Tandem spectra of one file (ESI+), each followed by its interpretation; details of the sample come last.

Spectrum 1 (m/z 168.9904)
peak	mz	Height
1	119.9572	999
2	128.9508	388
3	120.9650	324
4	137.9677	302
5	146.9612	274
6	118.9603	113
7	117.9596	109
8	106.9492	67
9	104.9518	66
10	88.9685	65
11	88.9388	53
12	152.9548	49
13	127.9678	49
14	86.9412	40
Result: Likely inorganic or metal-containing ion. Confidence 0.80. RT = 13.9 min

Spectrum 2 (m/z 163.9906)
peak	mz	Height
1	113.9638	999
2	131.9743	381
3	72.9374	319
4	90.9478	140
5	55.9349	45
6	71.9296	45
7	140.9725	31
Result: Likely inorganic or metal-containing ion. Confidence 0.80. RT = 14.5 min

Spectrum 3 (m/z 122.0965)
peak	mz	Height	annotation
1	122.0965	999	C8H12N+ (precursor)
2	107.0732	115	C7H9N+•
3	72.9375	17
4	103.0063	15
5	90.9482	13
6	81.0701	12	C6H9+ loss of C2H3N
7	90.8876	11
8	57.9789	10
Result: [M+H]+ of C8H11N; best candidate, uncertain: N,N-Dimethylaniline, CN(C)c1ccccc1. Confidence 0.56. RT = 11.8 min.
Possible structures for C8H11N [M+H]+ (probability): N,N-Dimethylaniline, CN(C)c1ccccc1 56% | 2,4,6-Trimethylpyridine, Cc1cc(C)nc(C)c1 8% | 2-methylidene-5-propan-2-ylpyrrole, C=C1C=CC(C(C)C)=N1 8% | other 28%

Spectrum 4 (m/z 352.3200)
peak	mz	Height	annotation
1	81.0700	999	C6H9+
2	95.0857	907	C7H11+
3	335.2941	866	C22H39O2+ loss of NH3
4	67.0546	495	C5H7+
5	109.1014	432	C8H13+
6	123.1169	423	C9H15+
7	317.2871	230
8	69.0700	164	C5H9+
9	57.0704	159	C4H9+
10	83.0859	147	C6H11+
11	121.1013	107	C9H13+
12	137.1322	104	C10H17+
13	71.0859	101	C5H11+
14	299.3343	96
Result: C22H42NO2+; most likely C22H38O2 as [M+NH4]+. No structure assigned. Class: Fatty Acyls. Confidence 0.90. RT = 10.7 min

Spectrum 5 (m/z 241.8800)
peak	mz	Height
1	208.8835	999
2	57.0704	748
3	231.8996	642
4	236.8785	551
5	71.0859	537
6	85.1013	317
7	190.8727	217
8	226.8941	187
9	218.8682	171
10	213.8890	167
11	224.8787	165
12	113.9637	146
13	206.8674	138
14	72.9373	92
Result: Likely inorganic or metal-containing ion. Confidence 0.80. RT = 14.0 min

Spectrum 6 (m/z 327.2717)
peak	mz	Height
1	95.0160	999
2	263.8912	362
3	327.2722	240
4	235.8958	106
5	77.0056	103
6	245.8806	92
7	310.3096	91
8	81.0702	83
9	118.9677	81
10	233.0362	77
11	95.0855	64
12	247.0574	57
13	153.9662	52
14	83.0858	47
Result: Formula: undetermined. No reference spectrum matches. RT = 10.5 min

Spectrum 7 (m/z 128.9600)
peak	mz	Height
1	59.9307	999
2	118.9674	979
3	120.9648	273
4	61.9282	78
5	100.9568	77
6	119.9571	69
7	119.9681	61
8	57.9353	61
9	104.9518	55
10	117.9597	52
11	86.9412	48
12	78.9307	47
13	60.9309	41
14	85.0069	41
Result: Likely inorganic or metal-containing ion. Confidence 0.65. RT = 13.9 min

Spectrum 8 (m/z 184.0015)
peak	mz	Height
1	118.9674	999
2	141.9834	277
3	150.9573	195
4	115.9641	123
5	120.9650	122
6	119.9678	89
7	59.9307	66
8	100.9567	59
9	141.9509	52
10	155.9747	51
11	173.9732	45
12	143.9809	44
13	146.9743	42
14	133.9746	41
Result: Likely inorganic or metal-containing ion. Confidence 0.80. RT = 14.0 min

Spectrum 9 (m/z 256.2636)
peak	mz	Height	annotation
1	256.2635	999	C16H34NO+ (precursor)
2	88.0758	136	C4H10NO+ loss of C12H24
3	57.0703	80	C4H9+ loss of C12H25NO
4	102.0914	45	C5H12NO+ loss of C11H22
5	74.0603	27	C3H8NO+ loss of C13H26
6	103.0939	21
7	87.9206	19
8	71.0859	19	C5H11+ loss of C11H23NO
9	97.1009	18	C7H13+ loss of C9H21NO
10	158.8779	18
Result: Likely Palmitamide, CCCCCCCCCCCCCCCC(N)=O or a close isomer (C16H33NO, [M+H]+). Class: Fatty Acyls. Confidence 0.85. RT = 10.8 min.
Possible structures for C16H33NO [M+H]+ (probability): Palmitamide, CCCCCCCCCCCCCCCC(N)=O 42% | other 58%

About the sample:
Acquired on: Q Exactive
Sample: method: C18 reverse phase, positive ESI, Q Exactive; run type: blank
Dataset: ABX 3D Mouse Plates 17-21
